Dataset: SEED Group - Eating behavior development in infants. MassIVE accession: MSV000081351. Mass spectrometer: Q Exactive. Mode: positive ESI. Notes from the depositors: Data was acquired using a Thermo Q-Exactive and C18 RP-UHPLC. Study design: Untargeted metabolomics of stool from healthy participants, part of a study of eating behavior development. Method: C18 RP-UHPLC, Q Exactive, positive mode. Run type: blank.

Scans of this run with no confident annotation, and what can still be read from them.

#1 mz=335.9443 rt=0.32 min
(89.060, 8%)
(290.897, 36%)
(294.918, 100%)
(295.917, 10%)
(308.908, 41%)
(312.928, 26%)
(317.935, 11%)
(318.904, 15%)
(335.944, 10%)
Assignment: Reads as inorganic or metal-containing ion.

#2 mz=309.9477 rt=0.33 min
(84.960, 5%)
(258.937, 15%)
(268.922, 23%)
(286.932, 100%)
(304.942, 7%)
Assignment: Reads as inorganic or metal-containing ion.

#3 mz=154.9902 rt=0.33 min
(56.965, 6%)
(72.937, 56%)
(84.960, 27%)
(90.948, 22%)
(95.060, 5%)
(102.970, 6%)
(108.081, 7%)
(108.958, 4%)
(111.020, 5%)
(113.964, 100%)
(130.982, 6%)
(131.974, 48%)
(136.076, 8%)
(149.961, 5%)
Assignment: Reads as inorganic or metal-containing ion.

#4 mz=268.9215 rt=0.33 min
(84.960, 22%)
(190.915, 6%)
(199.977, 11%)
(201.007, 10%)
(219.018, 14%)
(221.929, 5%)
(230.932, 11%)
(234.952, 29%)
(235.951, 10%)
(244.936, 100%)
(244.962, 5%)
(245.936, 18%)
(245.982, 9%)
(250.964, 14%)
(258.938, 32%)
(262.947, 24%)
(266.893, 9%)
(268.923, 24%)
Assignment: Reads as inorganic or metal-containing ion.

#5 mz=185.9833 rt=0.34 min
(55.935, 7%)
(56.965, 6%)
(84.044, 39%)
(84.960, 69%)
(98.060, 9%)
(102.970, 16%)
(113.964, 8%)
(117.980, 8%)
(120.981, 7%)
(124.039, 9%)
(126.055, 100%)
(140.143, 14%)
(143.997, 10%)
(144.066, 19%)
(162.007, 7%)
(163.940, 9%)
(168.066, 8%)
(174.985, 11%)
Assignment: Reads as inorganic or metal-containing ion. A better scan would help confirm this.

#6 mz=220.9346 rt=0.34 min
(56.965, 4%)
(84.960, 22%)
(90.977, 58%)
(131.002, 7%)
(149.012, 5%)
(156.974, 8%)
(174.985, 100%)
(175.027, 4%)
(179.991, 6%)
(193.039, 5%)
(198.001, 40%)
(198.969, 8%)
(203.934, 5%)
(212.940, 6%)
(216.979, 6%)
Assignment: Reads as inorganic or metal-containing ion.

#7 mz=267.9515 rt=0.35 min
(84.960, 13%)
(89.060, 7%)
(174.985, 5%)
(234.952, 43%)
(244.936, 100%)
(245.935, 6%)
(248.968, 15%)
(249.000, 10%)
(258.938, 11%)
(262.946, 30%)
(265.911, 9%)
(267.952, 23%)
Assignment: Reads as inorganic or metal-containing ion.

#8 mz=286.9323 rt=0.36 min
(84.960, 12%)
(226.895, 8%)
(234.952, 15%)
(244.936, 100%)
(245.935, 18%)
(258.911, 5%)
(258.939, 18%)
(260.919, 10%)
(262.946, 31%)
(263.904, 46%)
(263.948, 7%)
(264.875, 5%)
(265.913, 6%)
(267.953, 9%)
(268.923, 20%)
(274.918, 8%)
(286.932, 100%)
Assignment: Reads as inorganic or metal-containing ion.
